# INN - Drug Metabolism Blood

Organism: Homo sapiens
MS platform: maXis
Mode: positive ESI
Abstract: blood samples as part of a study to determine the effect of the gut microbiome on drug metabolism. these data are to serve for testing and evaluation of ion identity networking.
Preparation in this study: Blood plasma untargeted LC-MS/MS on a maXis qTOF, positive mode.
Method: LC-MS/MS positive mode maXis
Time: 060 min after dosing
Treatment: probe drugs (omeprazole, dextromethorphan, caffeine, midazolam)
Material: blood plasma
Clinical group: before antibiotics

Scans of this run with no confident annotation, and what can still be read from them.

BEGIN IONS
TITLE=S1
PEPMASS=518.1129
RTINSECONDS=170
168.0686 5 C5H12ClFN3+
176.0240 2
179.1432 1
203.0365 5
205.0362 4
235.9226 1
260.9648 1
270.0484 1
287.8285 1
289.0908 2
296.0534 1
297.0591 4
299.0534 1
324.0700 49
325.0728 11
326.0677 19
327.0704 3
341.1053 1
342.0801 29 C18H14ClFN3O+ loss of C6H8O6
343.0823 6
344.0752 11
518.1138 100 precursor
END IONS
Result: Tentatively 1-hydroxymidazolam beta-glucuronide, O=C(O)C1OC(OCc2ncc3n2-c2ccc(Cl)cc2C(c2ccccc2F)=NC3)C(O)C(O)C1O or a related isomer (C24H21ClFN3O7, [M+H]+). Likely class: Benzodiazepines.
Chance of each structure for C24H21ClFN3O7 [M+H]+: 1-hydroxymidazolam beta-glucuronide, O=C(O)C1OC(OCc2ncc3n2-c2ccc(Cl)cc2C(c2ccccc2F)=NC3)C(O)C(O)C1O 0.66 | 4-hydroxymidazolam beta-glucuronide, Cc1ncc2n1-c1ccc(Cl)cc1C(c1ccccc1F)=NC2OC1OC(C(=O)O)C(O)C(O)C1O 0.05 | none of these 0.29

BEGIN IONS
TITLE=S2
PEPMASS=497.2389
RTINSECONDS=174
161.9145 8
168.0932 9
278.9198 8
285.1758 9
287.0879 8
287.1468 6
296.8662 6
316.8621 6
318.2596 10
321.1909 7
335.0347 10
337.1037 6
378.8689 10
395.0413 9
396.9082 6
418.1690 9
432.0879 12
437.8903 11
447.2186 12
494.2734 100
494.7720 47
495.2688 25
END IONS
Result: Tentative composition C25H37O10+. This scan alone may not settle the call. Much of the strong signal is not assigned to this ion.

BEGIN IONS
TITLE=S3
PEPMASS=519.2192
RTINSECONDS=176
199.0229 21 C8H7O6+
200.0315 5
202.1643 6
232.1369 7
324.8667 6
342.0480 5
343.1517 6
343.1883 79
344.1903 37
361.1945 7 C19H30NaO5+ loss of C6H6O5
378.9606 5
397.0563 4
406.0455 5
412.2119 7
463.2275 5
469.3231 6
499.0450 5
504.9337 5
516.2831 51
516.7893 32
517.2830 20
519.2191 100 precursor
END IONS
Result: Tentative composition C25H36NaO10+.

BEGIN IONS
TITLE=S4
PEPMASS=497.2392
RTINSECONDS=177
81.0701 16 C6H9+
115.0150 11
131.0645 10
190.0958 11
199.1441 15
203.1417 9 C14H19O+
227.1397 14 C16H19O+
228.1478 9
229.1561 19 C16H21O+
239.1781 23 C18H23+
245.1572 12
246.1540 8
257.1881 78 C18H25O+
258.1926 21
275.1986 13 C18H27O2+
285.1830 56 C19H25O2+
286.1898 9
303.1587 11 C18H23O4+ loss of C7H14O6
303.1940 100 C19H27O3+ loss of C6H10O7
304.2011 44
321.2059 40 C19H29O4+ loss of C6H8O6
352.9974 10
END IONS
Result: Ion C25H37O10+, likely [M+H]+ of C25H36O10; structure open.
Chance of each structure for C25H36O10 [M+H]+: Atractyligenin 2-glucuronide, C=C1C2CCC3C4(C)CC(OC5OC(C(=O)O)C(O)C(O)C5O)CC(C(=O)O)C4CCC3(C2)C1O 0.12 | none of these 0.88

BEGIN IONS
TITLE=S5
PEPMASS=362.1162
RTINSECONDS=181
111.0418 3
121.0773 4
149.0690 15 C8H9N2O+
150.0918 8 C9H12NO+
151.0969 9
166.0966 3 C8H12N3O+ loss of C9H8O3S
168.1009 9 C9H14NO2+ loss of C8H6N2O2S
168.8603 2
169.1035 3
195.0202 12
199.0321 2 C11H7N2S+ loss of C6H13NO4
214.0504 6
268.1468 3
275.9402 4
283.1286 2
284.1303 4
285.9666 4
298.0522 2 C16H12NO3S+ loss of CH8N2O
298.1570 19 C17H20N3O2+ loss of O2S
344.0883 2
346.9093 2
362.1176 100 precursor
END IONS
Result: [M+H]+ of C17H19N3O4S, probably Omeprazole sulfone, COc1ccc2nc(S(=O)(=O)Cc3ncc(C)c(OC)c3C)[nH]c2c1. Likely class: Benzimidazoles.
Chance of each structure for C17H19N3O4S [M+H]+: Omeprazole sulfone, COc1ccc2nc(S(=O)(=O)Cc3ncc(C)c(OC)c3C)[nH]c2c1 0.90 | none of these 0.10

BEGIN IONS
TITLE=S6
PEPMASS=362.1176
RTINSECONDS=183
137.0570 6
143.0906 5
148.0605 5 C5H10NO4+
148.9988 5
149.0713 14 C8H9N2O+
150.0927 26
151.0970 5
163.0759 7 C10H11O2+ loss of C7H9N3O2S
166.0869 11
168.1000 22 C9H14NO2+ loss of C8H6N2O2S
169.1087 6
195.0180 7
196.1003 5
214.0517 11 C9H12NO3S+ loss of C8H8N2O
215.0580 5
267.1341 4
298.1539 9 C17H20N3O2+ loss of O2S
316.1413 4
326.0656 6
360.1905 5
360.2179 5
362.1162 100 precursor
END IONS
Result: Ion formula C17H20N3O4S+; adduct and structure open. Likely class: Benzimidazoles.

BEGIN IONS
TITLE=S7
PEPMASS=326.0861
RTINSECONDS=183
223.9235 7
250.0879 13
251.1838 5
280.9378 4
282.0202 9 C15H6ClFN3+ loss of C3H8
285.0525 4
291.1139 30
315.0663 5
326.0835 100 precursor
END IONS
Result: [M+H]+ of C18H13ClFN3; best candidate, uncertain: Midazolam, Cc1ncc2n1-c1ccc(Cl)cc1C(c1ccccc1F)=NC2. Likely class: Benzodiazepines.
Chance of each structure for C18H13ClFN3 [M+H]+: Midazolam, Cc1ncc2n1-c1ccc(Cl)cc1C(c1ccccc1F)=NC2 0.64 | Cc1ncc2n1-c1ccc(Cl)cc1C(c1ccccc1F)N=C2 0.09 | none of these 0.27

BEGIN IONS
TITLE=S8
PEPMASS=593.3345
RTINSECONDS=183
133.0831 25
134.9949 10
212.1281 8 C11H18NO3+
271.1426 9 C16H19N2O2+
285.1616 13
343.1646 67
344.1729 83 C22H22N3O+
344.2580 8 C22H34NO2+
345.1689 16
398.2493 9
420.2406 13
425.2680 10
467.2523 14
468.2541 29 C31H34NO3+ loss of C2H11N3O3
469.2496 10 C30H33N2O3+ loss of C3H12N2O3
510.1789 10
520.4595 9
526.3321 10
563.0417 14
571.2192 10
591.3188 76
593.3365 100 precursor
END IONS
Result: Ion C33H45N4O6+, likely [M+H]+ of C33H44N4O6; structure open. Likely class: Tetrapyrroles and derivatives. This scan alone may not settle the call.
Chance of each structure for C33H44N4O6 [M+H]+: CCC1=C(C)C(=O)NC1CC1=NC(=Cc2[nH]c(CC3NC(=O)C(CC)C3C)c(C)c2CCC(=O)O)C(CCC(=O)O)=C1C (in silico) 0.10 | CCC=C(C)C(Cc1[nH]c(C=C2N=C(CC3NC(=O)C(C)=C3CC)C(C)=C2CCC(=O)O)c(CCC(=O)O)c1C)NC=O 0.03 | none of these 0.87
